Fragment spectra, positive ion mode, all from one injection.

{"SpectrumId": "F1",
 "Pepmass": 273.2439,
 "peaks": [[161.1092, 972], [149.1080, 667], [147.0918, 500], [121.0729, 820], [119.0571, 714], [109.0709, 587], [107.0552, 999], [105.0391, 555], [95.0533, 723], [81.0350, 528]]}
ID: Formula: undetermined. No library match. Eluted at 7.4 min.

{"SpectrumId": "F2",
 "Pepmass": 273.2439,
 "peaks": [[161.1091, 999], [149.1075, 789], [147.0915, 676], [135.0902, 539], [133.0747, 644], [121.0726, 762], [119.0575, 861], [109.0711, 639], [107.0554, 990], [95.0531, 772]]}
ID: Formula: undetermined. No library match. Eluted at 7.3 min.

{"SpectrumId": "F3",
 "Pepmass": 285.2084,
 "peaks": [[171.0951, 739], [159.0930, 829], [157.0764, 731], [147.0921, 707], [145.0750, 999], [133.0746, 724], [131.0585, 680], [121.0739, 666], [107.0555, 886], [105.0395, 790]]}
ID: Formula: undetermined. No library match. Eluted at 7.1 min.

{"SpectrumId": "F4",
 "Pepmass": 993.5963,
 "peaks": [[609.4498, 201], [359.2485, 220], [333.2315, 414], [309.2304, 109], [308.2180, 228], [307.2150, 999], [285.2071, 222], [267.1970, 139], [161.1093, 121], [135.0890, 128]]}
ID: Formula: undetermined. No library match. Eluted at 8.0 min.

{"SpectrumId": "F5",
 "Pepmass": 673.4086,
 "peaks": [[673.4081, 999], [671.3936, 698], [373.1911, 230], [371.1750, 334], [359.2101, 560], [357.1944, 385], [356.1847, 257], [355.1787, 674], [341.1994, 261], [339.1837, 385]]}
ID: The ion is C40H58NaO7+. Another ion of the same compound would help confirm this. Much of the strong signal is not assigned to this ion. Eluted at 7.4 min.

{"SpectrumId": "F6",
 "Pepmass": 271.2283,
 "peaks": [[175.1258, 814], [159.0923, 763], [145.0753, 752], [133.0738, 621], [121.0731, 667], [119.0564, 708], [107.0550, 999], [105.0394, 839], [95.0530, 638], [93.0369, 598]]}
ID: Formula: undetermined. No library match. Eluted at 7.6 min.

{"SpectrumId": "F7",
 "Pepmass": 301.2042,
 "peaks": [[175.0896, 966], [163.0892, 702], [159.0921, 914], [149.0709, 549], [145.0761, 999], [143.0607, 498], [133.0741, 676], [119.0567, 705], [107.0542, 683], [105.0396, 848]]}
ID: Low-mass fragments fit 143.0607 C9H7N2+. Formula: undetermined. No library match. Eluted at 7.9 min.

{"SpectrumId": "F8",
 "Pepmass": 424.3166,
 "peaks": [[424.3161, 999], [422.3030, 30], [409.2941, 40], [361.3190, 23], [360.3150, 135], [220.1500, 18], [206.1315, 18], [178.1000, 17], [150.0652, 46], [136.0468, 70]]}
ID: Formula: undetermined. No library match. Eluted at 7.5 min.

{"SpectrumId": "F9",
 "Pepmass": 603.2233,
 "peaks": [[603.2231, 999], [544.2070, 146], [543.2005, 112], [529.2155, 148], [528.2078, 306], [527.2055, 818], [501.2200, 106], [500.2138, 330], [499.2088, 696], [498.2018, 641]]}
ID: Neutral losses: C2H4O2 to 543.2005. Candidate ion formulas, none certain: C33H30F3N4O4+, score 0.08. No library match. Eluted at 7.2 min.

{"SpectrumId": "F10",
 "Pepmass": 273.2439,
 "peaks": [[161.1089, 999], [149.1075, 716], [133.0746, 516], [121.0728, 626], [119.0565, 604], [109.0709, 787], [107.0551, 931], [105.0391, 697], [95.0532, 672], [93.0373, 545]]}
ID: Formula: undetermined. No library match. Eluted at 7.4 min.

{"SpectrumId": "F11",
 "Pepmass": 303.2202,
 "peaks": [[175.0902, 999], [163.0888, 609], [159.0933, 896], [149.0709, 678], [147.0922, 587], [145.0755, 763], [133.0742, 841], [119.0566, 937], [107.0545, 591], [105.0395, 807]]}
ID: Formula: undetermined. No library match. Eluted at 7.9 min.

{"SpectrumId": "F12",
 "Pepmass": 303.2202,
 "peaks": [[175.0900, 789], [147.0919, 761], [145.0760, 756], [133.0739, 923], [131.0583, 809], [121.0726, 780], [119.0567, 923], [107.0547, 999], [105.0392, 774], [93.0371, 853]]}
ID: Formula: undetermined. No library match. Eluted at 7.2 min.

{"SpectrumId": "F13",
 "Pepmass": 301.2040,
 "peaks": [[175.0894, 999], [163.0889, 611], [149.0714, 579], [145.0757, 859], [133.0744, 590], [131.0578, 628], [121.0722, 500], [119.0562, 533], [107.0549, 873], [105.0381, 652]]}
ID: Formula: undetermined. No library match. Eluted at 7.7 min.

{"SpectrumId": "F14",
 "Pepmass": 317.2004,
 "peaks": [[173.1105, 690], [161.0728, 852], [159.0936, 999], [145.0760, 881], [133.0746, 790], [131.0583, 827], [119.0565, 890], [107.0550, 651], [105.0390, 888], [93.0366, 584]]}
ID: Formula: undetermined. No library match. Eluted at 7.1 min.

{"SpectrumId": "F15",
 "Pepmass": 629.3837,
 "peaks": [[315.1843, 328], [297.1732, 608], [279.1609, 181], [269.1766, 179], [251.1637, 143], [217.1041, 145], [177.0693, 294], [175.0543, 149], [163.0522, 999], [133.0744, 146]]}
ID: Formula: undetermined. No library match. Eluted at 7.3 min.

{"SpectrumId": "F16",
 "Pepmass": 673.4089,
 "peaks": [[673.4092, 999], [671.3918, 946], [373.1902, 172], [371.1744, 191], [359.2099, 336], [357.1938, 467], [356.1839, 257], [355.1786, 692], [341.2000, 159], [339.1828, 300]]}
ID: The ion is C40H58NaO7+. Another ion of the same compound would help confirm this. Eluted at 7.2 min.

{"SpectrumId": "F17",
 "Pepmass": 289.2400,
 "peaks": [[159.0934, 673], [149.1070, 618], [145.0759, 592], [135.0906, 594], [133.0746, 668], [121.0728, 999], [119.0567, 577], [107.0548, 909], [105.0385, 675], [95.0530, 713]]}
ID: Low-mass fragments fit 149.1070 C9H13N2+. Formula: undetermined. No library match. Eluted at 7.7 min.

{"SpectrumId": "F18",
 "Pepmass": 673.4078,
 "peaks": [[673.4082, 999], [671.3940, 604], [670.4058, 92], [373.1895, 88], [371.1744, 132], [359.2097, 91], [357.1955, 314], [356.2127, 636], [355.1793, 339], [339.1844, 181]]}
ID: Ion formula probably C40H58NaO7+. Another ion of the same compound would help confirm this. Eluted at 7.2 min.

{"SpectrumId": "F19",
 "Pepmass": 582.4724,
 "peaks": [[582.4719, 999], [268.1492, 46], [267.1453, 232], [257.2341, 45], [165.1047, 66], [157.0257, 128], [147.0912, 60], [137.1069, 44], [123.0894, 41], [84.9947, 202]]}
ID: Low-mass fragments fit 137.1069 C8H13N2+. Formula: undetermined. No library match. Eluted at 8.0 min.

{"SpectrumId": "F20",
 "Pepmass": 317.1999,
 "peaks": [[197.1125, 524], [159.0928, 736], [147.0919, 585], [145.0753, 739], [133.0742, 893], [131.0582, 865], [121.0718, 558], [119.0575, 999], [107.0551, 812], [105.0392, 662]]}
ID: Formula: undetermined. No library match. Eluted at 7.4 min.

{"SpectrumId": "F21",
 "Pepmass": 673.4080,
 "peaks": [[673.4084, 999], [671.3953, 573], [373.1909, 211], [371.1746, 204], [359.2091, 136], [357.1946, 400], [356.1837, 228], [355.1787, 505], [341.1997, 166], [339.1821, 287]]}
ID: The ion is C40H58NaO7+. Another ion of the same compound would help confirm this. Eluted at 7.1 min.

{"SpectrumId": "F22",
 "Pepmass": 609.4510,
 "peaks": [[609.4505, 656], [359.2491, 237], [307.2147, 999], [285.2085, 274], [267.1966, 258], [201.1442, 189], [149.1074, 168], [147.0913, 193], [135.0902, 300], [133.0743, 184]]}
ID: Low-mass fragments fit 149.1074 C9H13N2+. Formula: undetermined. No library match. Eluted at 8.0 min.

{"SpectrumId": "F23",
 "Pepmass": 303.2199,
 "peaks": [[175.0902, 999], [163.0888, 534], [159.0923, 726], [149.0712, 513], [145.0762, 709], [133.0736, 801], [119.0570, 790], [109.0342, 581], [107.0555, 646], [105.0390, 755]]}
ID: Formula: undetermined. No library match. Eluted at 7.1 min.

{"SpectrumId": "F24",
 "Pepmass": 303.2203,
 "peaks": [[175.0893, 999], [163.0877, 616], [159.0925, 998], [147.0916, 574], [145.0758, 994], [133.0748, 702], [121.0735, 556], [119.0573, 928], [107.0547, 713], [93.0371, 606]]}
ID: Formula: undetermined. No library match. Eluted at 7.0 min.

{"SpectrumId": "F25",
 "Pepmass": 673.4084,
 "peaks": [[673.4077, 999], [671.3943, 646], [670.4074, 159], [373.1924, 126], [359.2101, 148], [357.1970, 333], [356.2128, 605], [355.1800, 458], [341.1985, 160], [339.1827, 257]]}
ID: Ion formula probably C40H58NaO7+. Another ion of the same compound would help confirm this. Eluted at 7.1 min.

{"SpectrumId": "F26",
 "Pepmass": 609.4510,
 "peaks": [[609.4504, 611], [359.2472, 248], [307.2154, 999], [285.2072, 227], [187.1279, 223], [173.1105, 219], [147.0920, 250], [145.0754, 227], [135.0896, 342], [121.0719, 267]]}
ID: Formula: undetermined. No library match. Eluted at 8.0 min.

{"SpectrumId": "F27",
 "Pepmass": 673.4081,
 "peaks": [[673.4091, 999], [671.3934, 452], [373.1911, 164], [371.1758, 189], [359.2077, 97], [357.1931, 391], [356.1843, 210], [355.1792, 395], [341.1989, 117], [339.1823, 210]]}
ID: The ion is C40H58NaO7+. Another ion of the same compound would help confirm this. Eluted at 7.1 min.

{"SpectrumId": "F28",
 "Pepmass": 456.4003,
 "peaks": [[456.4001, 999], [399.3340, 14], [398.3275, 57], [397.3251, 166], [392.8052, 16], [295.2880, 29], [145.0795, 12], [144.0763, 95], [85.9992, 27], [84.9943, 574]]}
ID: Neutral losses: C3H9N to 397.3251. Low-mass fragments fit 144.0763 C5H10N3O2+. Formula: undetermined. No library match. Eluted at 7.4 min.

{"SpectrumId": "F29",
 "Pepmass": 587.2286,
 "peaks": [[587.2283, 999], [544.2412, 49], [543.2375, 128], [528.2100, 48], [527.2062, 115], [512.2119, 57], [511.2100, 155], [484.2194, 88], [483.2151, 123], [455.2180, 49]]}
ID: Neutral losses: CO2 to 543.2375, C2H4O2 to 527.2062. Candidate ion formulas, none certain: C26H39N2O11S+, score 0.14. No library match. Eluted at 7.6 min.

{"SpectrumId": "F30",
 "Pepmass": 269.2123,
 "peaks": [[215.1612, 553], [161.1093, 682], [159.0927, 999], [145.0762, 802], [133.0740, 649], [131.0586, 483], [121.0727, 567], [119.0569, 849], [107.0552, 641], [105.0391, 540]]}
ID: Formula: undetermined. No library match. Eluted at 7.6 min.

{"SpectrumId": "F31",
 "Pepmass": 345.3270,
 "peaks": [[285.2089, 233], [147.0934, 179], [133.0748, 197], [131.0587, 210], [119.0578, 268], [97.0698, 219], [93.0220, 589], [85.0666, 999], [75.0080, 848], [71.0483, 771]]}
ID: Low-mass fragments fit 75.0080 C2H3O3+. Formula: undetermined. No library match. Eluted at 7.5 min.

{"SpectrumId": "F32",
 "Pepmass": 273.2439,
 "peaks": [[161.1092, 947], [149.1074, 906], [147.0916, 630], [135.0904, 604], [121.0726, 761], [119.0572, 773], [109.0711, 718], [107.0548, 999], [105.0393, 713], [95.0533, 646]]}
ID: Formula: undetermined. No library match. Eluted at 7.4 min.

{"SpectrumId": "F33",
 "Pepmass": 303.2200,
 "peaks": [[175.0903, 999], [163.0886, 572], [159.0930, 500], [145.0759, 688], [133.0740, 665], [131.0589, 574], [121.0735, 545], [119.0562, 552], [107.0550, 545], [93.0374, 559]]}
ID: Formula: undetermined. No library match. Eluted at 7.1 min.

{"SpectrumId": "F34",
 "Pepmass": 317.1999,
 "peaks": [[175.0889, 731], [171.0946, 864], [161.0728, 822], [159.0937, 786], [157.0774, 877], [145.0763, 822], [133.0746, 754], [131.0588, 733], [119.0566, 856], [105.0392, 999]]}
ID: Formula: undetermined. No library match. Eluted at 7.1 min.

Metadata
Organism or sample type: Lobophytum sp.
Instrument: maXis
Material: soft coral extract
Project: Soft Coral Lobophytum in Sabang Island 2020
Keywords: Soft Coral, Diterpene, Cembranoids
